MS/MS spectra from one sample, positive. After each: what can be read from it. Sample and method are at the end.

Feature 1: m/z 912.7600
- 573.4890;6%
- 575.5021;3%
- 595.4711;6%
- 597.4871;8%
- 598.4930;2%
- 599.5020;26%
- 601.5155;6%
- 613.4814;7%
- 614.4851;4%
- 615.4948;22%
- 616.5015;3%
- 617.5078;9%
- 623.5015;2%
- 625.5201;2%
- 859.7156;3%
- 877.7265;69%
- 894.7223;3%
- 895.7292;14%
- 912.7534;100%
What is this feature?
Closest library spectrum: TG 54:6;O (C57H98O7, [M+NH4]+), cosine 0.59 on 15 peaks; too weak to name it. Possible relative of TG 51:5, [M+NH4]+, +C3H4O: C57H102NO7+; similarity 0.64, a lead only. Losses from the precursor: H2O + NH3 to 877.7265. RT = 528 s

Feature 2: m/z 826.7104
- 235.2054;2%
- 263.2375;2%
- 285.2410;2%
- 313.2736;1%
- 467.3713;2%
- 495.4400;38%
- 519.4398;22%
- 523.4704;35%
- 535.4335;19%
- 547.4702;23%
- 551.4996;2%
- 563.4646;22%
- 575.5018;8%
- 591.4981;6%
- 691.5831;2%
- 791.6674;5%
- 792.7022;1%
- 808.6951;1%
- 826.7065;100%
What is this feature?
Tentative composition C49H96NO8+. RT = 513 s

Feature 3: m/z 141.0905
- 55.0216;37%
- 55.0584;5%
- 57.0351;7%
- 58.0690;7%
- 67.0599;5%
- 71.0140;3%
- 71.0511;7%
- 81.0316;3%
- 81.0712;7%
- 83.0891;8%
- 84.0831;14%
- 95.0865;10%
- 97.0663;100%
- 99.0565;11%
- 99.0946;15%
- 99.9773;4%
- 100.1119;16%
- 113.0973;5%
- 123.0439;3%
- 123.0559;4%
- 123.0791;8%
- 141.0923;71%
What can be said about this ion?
Composition C8H13O2+; not identified further. RT = 1071 s

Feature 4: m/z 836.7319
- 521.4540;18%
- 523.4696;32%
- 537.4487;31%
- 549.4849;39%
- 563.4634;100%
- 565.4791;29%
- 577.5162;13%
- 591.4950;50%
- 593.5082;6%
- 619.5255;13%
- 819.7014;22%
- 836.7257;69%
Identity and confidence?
Likely formula C51H94O7 ([M+NH4]+, ion C51H98NO7+). Class: Glycerolipids. RT = 543 s.
Peak formulas, by exact mass: 521.4540 C33H61O4+ | 523.4696 C33H63O4+ | 537.4487 C33H61O5+ | 549.4849 C35H65O4+ | 563.4634 C35H63O5+ | 565.4791 C35H65O5+ | 577.5162 C37H69O4+ | 591.4950 C37H67O5+ | 619.5255 C39H71O5+ | 819.7014 C51H95O7+ (loss of NH3) | 836.7257 precursor

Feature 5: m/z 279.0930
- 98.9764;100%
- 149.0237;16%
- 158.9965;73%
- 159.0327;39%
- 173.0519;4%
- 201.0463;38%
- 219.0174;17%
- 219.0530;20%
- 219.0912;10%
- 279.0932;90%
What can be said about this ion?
Composition C18H16OP+; not identified further. Some main peaks are unassigned, so the spectrum may be mixed. RT = 1101 s

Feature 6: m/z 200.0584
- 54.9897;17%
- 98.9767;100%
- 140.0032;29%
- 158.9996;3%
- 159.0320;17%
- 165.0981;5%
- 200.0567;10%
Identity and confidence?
Probably not a sample metabolite as such: calcium adduct ion, CaC7H14NO3+. RT = 1078 s

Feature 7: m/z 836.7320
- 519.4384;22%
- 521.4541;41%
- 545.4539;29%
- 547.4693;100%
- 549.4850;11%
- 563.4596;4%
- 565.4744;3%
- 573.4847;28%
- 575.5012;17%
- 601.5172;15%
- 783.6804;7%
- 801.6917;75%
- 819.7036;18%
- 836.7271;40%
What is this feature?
Tentative composition C51H98NO7+. RT = 518 s.
Peak formulas, by exact mass: 519.4384 C33H59O4+ | 521.4541 C33H61O4+ | 547.4693 C35H63O4+ | 549.4850 C35H65O4+ | 575.5012 C37H67O4+ | 783.6804 C51H91O5+ (loss of 2 H2O + NH3) | 801.6917 C51H93O6+ (loss of H2O + NH3) | 819.7036 C51H95O7+ (loss of NH3) | 836.7271 precursor

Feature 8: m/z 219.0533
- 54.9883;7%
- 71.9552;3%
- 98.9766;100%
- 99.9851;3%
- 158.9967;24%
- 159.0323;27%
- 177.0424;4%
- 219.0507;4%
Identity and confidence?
Reads as metal adduct ion. RT = 1090 s

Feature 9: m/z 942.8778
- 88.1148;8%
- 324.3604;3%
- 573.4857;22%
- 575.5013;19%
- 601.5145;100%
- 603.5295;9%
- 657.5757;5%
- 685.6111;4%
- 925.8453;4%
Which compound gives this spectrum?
Likely formula C61H112O5 ([M+NH4]+, ion C61H116NO5+). Class: Glycerolipids. RT = 683 s.
Peak formulas, by exact mass: 573.4857 C37H65O4+ | 575.5013 C37H67O4+ | 601.5145 C39H69O4+ | 603.5295 C39H71O4+ | 657.5757 C43H77O4+ | 685.6111 C45H81O4+

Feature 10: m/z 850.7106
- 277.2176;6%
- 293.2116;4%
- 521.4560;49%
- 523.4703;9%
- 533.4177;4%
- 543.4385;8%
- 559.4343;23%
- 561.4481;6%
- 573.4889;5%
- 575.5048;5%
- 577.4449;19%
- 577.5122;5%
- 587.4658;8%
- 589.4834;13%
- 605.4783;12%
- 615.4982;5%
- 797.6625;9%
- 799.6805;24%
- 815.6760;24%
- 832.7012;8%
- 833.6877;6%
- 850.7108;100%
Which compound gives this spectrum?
Likely formula C51H92O8 ([M+NH4]+, ion C51H96NO8+). RT = 506 s.
Peak formulas, by exact mass: 277.2176 C18H29O2+ | 293.2116 C18H29O3+ | 521.4560 C33H61O4+ | 523.4703 C33H63O4+ | 533.4177 C33H57O5+ | 561.4481 C35H61O5+ | 573.4889 C37H65O4+ | 575.5048 C37H67O4+ | 577.4449 C35H61O6+ | 589.4834 C37H65O5+ | 605.4783 C37H65O6+ | 797.6625 C51H89O6+ (loss of 2 H2O + NH3) | 815.6760 C51H91O7+ (loss of H2O + NH3) | 832.7012 C51H94NO7+ (loss of H2O) | 833.6877 C51H93O8+ (loss of NH3) | 850.7108 precursor

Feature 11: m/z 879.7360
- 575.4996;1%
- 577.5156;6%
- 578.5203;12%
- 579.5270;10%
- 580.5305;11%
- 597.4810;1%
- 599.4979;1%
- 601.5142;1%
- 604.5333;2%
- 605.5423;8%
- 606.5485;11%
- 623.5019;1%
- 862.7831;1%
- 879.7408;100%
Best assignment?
Tentative composition C57H99O6+. This ion alone may not settle the call. RT = 711 s

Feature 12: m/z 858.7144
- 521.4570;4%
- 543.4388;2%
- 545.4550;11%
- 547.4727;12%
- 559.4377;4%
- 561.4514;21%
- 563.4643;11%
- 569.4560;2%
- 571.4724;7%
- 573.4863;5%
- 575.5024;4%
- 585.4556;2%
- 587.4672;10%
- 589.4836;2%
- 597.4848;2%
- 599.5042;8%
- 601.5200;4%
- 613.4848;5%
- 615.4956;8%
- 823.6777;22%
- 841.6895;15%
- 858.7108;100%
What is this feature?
Tentative composition C53H96NO7+. RT = 510 s.
Peak formulas, by exact mass: 521.4570 C33H61O4+ | 543.4388 C35H59O4+ | 545.4550 C35H61O4+ | 547.4727 C35H63O4+ | 559.4377 C35H59O5+ | 561.4514 C35H61O5+ | 563.4643 C35H63O5+ | 569.4560 C37H61O4+ | 571.4724 C37H63O4+ | 573.4863 C37H65O4+ | 575.5024 C37H67O4+ | 585.4556 C37H61O5+ | 587.4672 C37H63O5+ | 589.4836 C37H65O5+ | 597.4848 C39H65O4+ | 599.5042 C39H67O4+ | 601.5200 C39H69O4+ | 613.4848 C39H65O5+ | 615.4956 C39H67O5+ | 823.6777 C53H91O6+ (loss of H2O + NH3) | 841.6895 C53H93O7+ (loss of NH3) | 858.7108 precursor

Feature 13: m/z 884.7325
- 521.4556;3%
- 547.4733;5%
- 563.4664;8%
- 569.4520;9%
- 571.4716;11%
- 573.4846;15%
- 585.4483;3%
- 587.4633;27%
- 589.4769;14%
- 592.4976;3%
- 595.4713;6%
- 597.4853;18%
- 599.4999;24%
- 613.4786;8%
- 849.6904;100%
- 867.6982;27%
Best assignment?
Tentative composition C55H98NO7+. This ion alone may not settle the call. RT = 509 s.
Peak formulas, by exact mass: 547.4733 C35H63O4+ | 563.4664 C35H63O5+ | 569.4520 C37H61O4+ | 571.4716 C37H63O4+ | 573.4846 C37H65O4+ | 587.4633 C37H63O5+ | 595.4713 C39H63O4+ | 597.4853 C39H65O4+ | 599.4999 C39H67O4+ | 613.4786 C39H65O5+ | 849.6904 C55H93O6+ (loss of H2O + NH3)

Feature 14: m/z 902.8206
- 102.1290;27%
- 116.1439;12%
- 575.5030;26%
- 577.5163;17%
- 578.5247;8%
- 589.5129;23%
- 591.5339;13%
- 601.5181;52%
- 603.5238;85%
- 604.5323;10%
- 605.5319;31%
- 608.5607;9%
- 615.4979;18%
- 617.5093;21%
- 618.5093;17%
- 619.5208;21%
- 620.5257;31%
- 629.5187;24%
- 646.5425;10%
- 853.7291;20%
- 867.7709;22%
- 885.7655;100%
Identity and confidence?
Low-mass fragments fit 116.1439 C7H18N+, 102.1290 C6H16N+. RT = 577 s

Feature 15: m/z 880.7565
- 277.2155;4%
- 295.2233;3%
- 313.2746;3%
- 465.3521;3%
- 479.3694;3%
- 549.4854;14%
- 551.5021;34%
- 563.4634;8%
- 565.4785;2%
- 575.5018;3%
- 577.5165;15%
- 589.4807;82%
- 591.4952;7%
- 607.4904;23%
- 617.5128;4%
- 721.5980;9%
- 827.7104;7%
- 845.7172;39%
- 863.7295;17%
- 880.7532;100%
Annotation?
Composition C53H102NO8+; not identified further. Class: Glycerolipids. RT = 513 s.
Peak formulas, by exact mass: 277.2155 C18H29O2+ | 549.4854 C35H65O4+ | 551.5021 C35H67O4+ | 563.4634 C35H63O5+ | 575.5018 C37H67O4+ | 577.5165 C37H69O4+ | 591.4952 C37H67O5+ | 607.4904 C37H67O6+ | 721.5980 C44H81O7+ | 827.7104 C53H95O6+ (loss of 2 H2O + NH3) | 845.7172 C53H97O7+ (loss of H2O + NH3) | 863.7295 C53H99O8+ (loss of NH3) | 880.7532 precursor

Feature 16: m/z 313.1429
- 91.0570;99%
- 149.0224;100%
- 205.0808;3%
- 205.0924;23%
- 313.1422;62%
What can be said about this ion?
Tentative composition C19H21O4+. A better scan would help confirm this. RT = 1074 s

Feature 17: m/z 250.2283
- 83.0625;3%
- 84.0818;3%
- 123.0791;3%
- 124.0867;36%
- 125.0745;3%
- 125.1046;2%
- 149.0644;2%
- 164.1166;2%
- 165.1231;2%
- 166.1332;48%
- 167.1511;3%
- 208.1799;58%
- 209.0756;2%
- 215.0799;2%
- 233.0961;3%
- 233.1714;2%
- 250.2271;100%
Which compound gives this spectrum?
Likely formula C15H27N3 ([M+H]+, ion C15H28N3+). RT = 1106 s.
Peak formulas, by exact mass: 84.0818 C5H10N+ | 124.0867 C6H10N3+ | 166.1332 C9H16N3+ (loss of C6H12) | 208.1799 C12H22N3+ (loss of C3H6) | 250.2271 precursor

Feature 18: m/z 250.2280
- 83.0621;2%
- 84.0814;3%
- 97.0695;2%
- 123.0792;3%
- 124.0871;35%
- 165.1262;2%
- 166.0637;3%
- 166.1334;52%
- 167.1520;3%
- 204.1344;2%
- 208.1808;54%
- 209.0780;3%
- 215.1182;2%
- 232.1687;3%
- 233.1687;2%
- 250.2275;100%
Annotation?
Likely formula C15H27N3 ([M+H]+, ion C15H28N3+). RT = 1096 s.
Peak formulas, by exact mass: 84.0814 C5H10N+ | 124.0871 C6H10N3+ | 166.1334 C9H16N3+ (loss of C6H12) | 208.1808 C12H22N3+ (loss of C3H6) | 250.2275 precursor

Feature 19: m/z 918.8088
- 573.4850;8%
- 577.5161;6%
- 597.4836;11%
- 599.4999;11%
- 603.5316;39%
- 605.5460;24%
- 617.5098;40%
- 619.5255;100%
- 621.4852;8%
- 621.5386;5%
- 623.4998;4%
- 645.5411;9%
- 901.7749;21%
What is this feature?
Tentative composition C57H108NO7+. RT = 582 s.
Peak formulas, by exact mass: 573.4850 C37H65O4+ | 577.5161 C37H69O4+ | 603.5316 C39H71O4+ | 605.5460 C39H73O4+ | 617.5098 C39H69O5+ | 619.5255 C39H71O5+ | 645.5411 C41H73O5+

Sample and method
Organism or sample type: Homo sapiens
Time: 7 days
Method: positive ion mode
Dose: 1 uM
Material: white adipose tissue
Project: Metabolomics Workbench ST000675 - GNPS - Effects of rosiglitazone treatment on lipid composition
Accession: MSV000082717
